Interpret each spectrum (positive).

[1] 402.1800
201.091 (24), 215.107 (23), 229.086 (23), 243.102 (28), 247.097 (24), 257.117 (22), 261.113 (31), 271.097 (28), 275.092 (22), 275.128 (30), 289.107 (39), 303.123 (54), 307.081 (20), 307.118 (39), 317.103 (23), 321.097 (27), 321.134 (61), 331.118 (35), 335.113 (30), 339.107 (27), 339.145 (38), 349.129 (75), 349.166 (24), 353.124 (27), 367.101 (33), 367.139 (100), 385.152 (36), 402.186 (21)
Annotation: Reads as calcium adduct ion (CaC17H32NO7+). Estimated probability 0.85. Elutes at 4.3 min.

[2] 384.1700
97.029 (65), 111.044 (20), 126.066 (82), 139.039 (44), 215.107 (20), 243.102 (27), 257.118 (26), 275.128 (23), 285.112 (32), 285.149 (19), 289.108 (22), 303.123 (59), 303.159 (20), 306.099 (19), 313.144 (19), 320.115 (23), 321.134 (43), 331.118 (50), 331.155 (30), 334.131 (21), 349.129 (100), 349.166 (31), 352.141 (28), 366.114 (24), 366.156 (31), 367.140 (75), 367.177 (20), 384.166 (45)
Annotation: Reads as metal adduct ion. Estimated probability 0.63. Elutes at 4.2 min.

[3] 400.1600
204.102 (15, C12H14NO2+), 231.102 (7, C14H15O3+), 246.113 (14, C14H16NO3+), 259.097 (7, C15H15O4+), 262.107 (37, C14H16NO4+), 273.112 (9, C16H17O4+), 287.091 (8, C16H15O5+), 287.128 (8, C17H19O4+), 290.102 (12, C15H16NO5+), 291.123 (8, C16H19O5+), 292.118 (13, C15H18NO5+), 301.107 (10, C17H17O5+ loss of CH9NO4), 301.143 (10), 305.102 (9, C16H17O6+ loss of C2H9NO3), 318.098 (48, C16H16NO6+ loss of C2H10O3), 319.118 (20, C17H19O6+ loss of CH7NO3), 319.154 (11), 322.129 (24, C16H20NO6+ loss of C2H6O3), 329.138 (8), 336.108 (40, C16H18NO7+ loss of C2H8O2), 337.128 (16, C17H21O7+ loss of CH5NO2), 347.112 (14, C18H19O7+ loss of 2 H2O + NH3), 347.150 (17), 350.124 (100, C17H20NO7+ loss of CH6O2), 365.124 (28, C18H21O8+ loss of H2O + NH3), 365.161 (15), 368.135 (85, C17H22NO8+ loss of CH4O), 383.131 (16)
Annotation: Best ion formula, uncertain: C18H26NO9+. Estimated probability 0.81. Elutes at 4.3 min.

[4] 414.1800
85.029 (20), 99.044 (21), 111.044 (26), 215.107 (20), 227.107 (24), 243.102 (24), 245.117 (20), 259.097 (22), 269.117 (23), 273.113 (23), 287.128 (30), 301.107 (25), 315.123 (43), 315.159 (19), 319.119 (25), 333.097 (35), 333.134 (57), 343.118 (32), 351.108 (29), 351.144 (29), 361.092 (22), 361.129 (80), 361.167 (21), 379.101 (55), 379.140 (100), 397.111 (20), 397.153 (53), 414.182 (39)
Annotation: Reads as metal adduct ion. Estimated probability 0.75. Elutes at 3.8 min.

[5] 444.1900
99.044 (25, C5H7O2+), 241.122 (26, C16H17O2+), 243.102 (26, C15H15O3+), 257.117 (26), 271.098 (29), 285.113 (35, C17H17O4+), 299.128 (32, C18H19O4+), 303.123 (28, C17H19O5+), 313.108 (26, C18H17O5+), 317.103 (27, C17H17O6+), 317.140 (41, C18H21O5+), 327.124 (32, C19H19O5+), 331.118 (51, C18H19O6+), 335.114 (31, C17H19O7+), 345.134 (70, C19H21O6+ loss of CH9NO4), 349.129 (40, C18H21O7+ loss of C2H9NO3), 359.114 (29, C19H19O7+ loss of CH11NO3), 363.105 (36), 363.146 (65, C19H23O7+ loss of CH7NO3), 373.128 (55, C20H21O7+ loss of H9NO3), 377.125 (29, C19H21O8+ loss of CH9NO2), 381.113 (31), 381.159 (34), 391.101 (32), 391.141 (85, C20H23O8+ loss of 2 H2O + NH3), 409.110 (32), 409.155 (100), 427.169 (36)
Annotation: C20H30NO10+; most likely C20H26O10 as [M+NH4]+. No structure assigned. Estimated probability 0.95. Elutes at 4.1 min.

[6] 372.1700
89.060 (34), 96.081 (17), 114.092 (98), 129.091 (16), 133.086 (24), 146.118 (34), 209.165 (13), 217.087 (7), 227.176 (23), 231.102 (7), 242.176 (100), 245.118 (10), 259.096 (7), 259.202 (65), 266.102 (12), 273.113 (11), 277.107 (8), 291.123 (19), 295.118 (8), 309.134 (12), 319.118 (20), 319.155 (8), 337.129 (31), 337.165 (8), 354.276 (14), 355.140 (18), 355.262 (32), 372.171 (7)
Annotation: Reads as calcium adduct ion (CaC16H30NO6+). This scan alone may not settle the call. Estimated probability 0.78. Elutes at 4.2 min.

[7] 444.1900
111.044 (30, C6H7O2+), 257.118 (35), 271.097 (30), 273.113 (27), 285.113 (40, C17H17O4+), 289.108 (31), 299.129 (29, C18H19O4+), 303.124 (40, C17H19O5+), 313.108 (29, C18H17O5+), 317.103 (29, C17H17O6+), 317.140 (31, C18H21O5+), 327.124 (35, C19H19O5+), 331.118 (45, C18H19O6+), 335.114 (35, C17H19O7+), 345.097 (36, C18H17O7+ loss of C2H13NO3), 345.134 (66, C19H21O6+ loss of CH9NO4), 349.130 (38, C18H21O7+ loss of C2H9NO3), 359.114 (29, C19H19O7+ loss of CH11NO3), 363.108 (53, C18H19O8+ loss of C2H11NO2), 363.146 (60, C19H23O7+ loss of CH7NO3), 373.129 (53, C20H21O7+ loss of H9NO3), 377.128 (31), 381.113 (38), 391.100 (34), 391.142 (93), 409.112 (61), 409.158 (100), 427.170 (32)
Annotation: Ion formula C20H30NO10+; adduct and structure open. Estimated probability 0.99. Elutes at 3.9 min.

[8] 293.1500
119.086 (3, C9H11+), 122.060 (5, C7H8NO+), 124.076 (25, C7H10NO+), 131.085 (3, C10H11+), 136.076 (6, C8H10NO+), 145.101 (5, C11H13+), 147.081 (3, C10H11O+), 152.071 (4, C8H10NO2+), 159.081 (4, C11H11O+), 159.117 (5, C12H15+), 173.096 (5, C12H13O+), 187.076 (4, C12H11O2+), 187.112 (6, C13H15O+), 201.091 (4, C13H13O2+ loss of C2H8N2O2), 204.139 (5, C13H18NO+ loss of C2H3NO3), 229.120 (4), 230.118 (5, C14H16NO2+ loss of CH5NO2), 233.045 (7), 247.143 (6), 248.128 (8, C14H18NO3+ loss of CH3NO), 261.087 (3), 261.124 (11, C14H17N2O3+ loss of CH4O), 261.160 (4), 275.101 (5), 275.139 (21, C15H19N2O3+ loss of H2O), 275.175 (3), 276.123 (7, C15H18NO4+ loss of NH3), 293.150 (100, C15H21N2O4+ (precursor))
Annotation: C15H21N2O4+; most likely C15H20N2O4 as [M+H]+. No structure assigned. Estimated probability 0.85. Elutes at 4.0 min.

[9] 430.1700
89.060 (24, C4H9O2+), 99.044 (18, C5H7O2+), 111.044 (20, C6H7O2+), 113.060 (33, C6H9O2+), 119.071 (70, C5H11O3+), 131.071 (25, C6H11O3+), 141.055 (100, C7H9O3+), 155.071 (19, C8H11O3+), 205.107 (97, C9H17O5+), 243.102 (20), 257.117 (19, C16H17O3+), 271.097 (21, C16H15O4+), 289.108 (20, C16H17O5+), 303.123 (25, C17H19O5+), 313.108 (18, C18H17O5+), 317.103 (29, C17H17O6+), 321.134 (20, C17H21O6+), 331.118 (38, C18H19O6+ loss of CH9NO4), 335.113 (28, C17H19O7+ loss of C2H9NO3), 349.129 (62, C18H21O7+ loss of CH7NO3), 359.111 (28), 359.151 (21), 363.109 (22, C18H19O8+ loss of CH9NO2), 367.139 (39, C18H23O8+ loss of CH5NO2), 377.124 (66, C19H21O8+ loss of 2 H2O + NH3), 377.162 (24), 395.133 (84, C19H23O9+ loss of H2O + NH3), 413.146 (30, C19H25O10+ loss of NH3)
Annotation: Best ion formula, uncertain: C19H28NO10+. Estimated probability 0.76. Elutes at 3.9 min.

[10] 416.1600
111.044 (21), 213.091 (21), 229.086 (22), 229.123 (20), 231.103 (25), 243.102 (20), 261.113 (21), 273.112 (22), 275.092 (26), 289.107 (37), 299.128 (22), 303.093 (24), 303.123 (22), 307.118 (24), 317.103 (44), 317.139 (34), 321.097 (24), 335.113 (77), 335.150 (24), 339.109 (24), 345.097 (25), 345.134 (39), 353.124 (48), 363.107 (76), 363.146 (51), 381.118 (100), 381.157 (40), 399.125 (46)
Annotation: By mass alone: 111.044 C6H7O2+. Elutes at 3.6 min.

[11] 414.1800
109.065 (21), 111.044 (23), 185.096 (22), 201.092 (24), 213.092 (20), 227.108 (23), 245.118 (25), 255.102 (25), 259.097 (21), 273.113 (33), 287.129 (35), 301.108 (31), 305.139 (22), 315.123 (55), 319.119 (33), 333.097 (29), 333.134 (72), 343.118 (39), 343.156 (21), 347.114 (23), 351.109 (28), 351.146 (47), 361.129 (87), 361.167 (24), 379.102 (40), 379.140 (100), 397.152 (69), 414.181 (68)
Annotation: Reads as metal adduct ion. Estimated probability 0.74. Elutes at 4.0 min.

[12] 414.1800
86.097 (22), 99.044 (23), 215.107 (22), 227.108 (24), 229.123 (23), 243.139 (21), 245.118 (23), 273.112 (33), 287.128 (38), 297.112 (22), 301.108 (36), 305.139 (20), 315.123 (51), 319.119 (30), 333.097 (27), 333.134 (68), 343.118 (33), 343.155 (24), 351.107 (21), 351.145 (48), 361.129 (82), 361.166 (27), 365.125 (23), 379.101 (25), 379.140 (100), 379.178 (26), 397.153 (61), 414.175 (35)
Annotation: Reads as metal adduct ion. Estimated probability 0.74. Elutes at 4.2 min.

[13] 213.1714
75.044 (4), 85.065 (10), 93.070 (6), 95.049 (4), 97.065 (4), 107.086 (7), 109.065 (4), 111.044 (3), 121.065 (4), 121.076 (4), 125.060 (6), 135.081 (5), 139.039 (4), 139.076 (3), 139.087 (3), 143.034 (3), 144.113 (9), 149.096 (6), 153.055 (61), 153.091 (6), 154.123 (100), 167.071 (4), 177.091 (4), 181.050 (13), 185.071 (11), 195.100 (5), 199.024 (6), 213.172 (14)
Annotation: By mass alone: 154.123 C9H16NO+, 144.113 C6H14N3O+. Elutes at 3.7 min.

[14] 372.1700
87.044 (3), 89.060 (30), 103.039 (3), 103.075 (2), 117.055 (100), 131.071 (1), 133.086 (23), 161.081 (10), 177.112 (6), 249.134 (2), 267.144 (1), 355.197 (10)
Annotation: By mass alone: 133.086 C6H13O3+, 117.055 C5H9O3+, 89.060 C4H9O2+. Commonly read as 133.086 (polyethylene glycol unit), 89.060 (polyethylene glycol unit), though other structures fit. Ranked ion formulas (unconfirmed): C14H30NO8S+ (91% of fragment height). Elutes at 4.1 min.

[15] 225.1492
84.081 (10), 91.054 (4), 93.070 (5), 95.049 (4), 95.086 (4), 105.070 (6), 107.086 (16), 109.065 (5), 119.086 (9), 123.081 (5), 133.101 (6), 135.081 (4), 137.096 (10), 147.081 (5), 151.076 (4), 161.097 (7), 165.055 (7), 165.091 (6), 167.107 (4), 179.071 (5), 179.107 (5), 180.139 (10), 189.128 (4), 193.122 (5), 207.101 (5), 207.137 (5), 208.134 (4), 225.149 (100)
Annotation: Neutral losses: CH4O to 193.122, 2 H2O to 189.128, C2H6O to 179.107. By mass alone: 151.076 C9H11O2+, 137.096 C9H13O+, 135.081 C9H11O+, 133.101 C10H13+, 123.081 C8H11O+, 119.086 C9H11+, 109.065 C7H9O+, 107.086 C8H11+, 105.070 C8H9+, 95.086 C7H11+, 95.049 C6H7O+, 93.070 C7H9+, 91.054 C7H7+. Commonly read as 91.054 (benzyl or tropylium), though other structures fit. Elutes at 3.9 min.

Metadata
Source given for the study: environmental samples
Mass spectrometer: Q Exactive
Preparation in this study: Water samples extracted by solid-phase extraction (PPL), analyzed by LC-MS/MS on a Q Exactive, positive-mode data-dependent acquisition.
Run details: material: reef seawater dissolved organic matter (PPL extract); setting: coral reef, Moorea; extract: solid-phase extraction (PPL)
Study: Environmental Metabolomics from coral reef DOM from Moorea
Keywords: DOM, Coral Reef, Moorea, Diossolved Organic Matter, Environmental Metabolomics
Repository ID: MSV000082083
